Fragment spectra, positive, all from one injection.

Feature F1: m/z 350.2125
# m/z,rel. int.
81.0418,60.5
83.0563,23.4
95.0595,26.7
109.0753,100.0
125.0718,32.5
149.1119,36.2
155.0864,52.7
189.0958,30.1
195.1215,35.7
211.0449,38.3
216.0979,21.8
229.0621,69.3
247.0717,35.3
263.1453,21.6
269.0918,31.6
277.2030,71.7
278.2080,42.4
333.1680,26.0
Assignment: Low-mass fragments fit 125.0718 C6H9N2O+, 109.0753 C6H9N2+, 95.0595 C5H7N2+. RT = 3.9 min

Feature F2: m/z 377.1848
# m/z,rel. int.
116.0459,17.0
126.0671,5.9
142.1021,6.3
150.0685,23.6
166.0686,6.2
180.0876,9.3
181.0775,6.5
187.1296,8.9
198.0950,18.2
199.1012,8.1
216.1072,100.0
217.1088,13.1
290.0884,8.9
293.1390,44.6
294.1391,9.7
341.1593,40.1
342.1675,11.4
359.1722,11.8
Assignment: Losses from the precursor: H2O to 359.1722. RT = 0.8 min

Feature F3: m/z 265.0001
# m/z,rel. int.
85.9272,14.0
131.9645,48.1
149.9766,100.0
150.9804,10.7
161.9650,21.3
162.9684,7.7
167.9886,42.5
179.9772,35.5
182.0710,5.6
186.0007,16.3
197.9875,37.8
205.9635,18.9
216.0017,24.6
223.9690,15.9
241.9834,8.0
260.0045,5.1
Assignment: Likely inorganic or metal-containing ion. Confidence 0.65. RT = 1.5 min

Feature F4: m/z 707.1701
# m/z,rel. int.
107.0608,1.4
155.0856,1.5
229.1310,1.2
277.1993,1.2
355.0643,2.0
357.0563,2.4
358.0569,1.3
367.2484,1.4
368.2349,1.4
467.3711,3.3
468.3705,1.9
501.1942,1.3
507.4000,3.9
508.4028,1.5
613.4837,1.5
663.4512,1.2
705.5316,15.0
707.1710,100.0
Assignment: Low-mass fragments fit 155.0856 C12H11+, 107.0608 C6H7N2+. RT = 6.9 min

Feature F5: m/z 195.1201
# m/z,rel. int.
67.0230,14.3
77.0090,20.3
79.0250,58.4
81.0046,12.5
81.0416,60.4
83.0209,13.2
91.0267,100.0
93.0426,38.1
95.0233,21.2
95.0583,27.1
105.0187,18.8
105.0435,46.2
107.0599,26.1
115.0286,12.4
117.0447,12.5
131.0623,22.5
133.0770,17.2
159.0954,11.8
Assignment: Unknown. RT = 4.0 min

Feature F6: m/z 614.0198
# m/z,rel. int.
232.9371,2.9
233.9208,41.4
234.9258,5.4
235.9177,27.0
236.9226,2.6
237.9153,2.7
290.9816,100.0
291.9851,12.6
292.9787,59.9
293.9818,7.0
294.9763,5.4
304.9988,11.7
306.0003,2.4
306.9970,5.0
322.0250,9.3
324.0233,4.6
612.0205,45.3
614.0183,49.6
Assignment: Likely inorganic or metal-containing ion. Confidence 0.80. RT = 3.5 min

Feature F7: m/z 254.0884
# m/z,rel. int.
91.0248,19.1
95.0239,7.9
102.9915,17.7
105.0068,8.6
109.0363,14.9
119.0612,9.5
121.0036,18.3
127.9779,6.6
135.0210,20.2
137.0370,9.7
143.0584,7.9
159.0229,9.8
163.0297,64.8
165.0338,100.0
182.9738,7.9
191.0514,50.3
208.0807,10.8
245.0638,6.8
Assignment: Low-mass fragments fit 95.0239 C4H3N2O+. RT = 2.4 min

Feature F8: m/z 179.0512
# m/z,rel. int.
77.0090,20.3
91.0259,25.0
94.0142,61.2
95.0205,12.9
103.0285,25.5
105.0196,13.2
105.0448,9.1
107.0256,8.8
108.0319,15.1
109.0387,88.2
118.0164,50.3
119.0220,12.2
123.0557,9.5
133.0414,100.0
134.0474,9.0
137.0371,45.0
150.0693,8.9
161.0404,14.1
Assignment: Losses from the precursor: H2O to 161.0404. Low-mass fragments fit 105.0448 C6H5N2+. RT = 0.9 min

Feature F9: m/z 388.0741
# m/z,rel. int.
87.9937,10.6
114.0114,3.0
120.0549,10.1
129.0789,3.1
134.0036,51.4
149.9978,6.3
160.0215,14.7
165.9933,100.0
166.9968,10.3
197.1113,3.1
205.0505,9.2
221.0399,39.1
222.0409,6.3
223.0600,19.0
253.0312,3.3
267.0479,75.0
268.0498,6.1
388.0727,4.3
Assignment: Low-mass fragments fit 120.0549 C6H6N3+. Ranked ion formulas (unconfirmed): C15H19ClN3O5S+ 0.17. RT = 0.5 min

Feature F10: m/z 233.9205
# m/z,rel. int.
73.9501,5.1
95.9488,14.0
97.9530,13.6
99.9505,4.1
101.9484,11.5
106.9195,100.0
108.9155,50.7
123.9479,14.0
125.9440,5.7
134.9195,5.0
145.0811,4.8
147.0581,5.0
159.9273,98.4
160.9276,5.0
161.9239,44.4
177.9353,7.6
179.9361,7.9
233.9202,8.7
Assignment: Likely inorganic or metal-containing ion. Confidence 0.80. RT = 3.2 min

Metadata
Species: Clavariadelphus truncatus
Acquired on: impact HD
This injection: setting: wild collected, mushroom festival, rural; extract: methanol; material: mushroom fruiting body tissue
Title: Mount Pisgah Mushrooms 2019 Samples
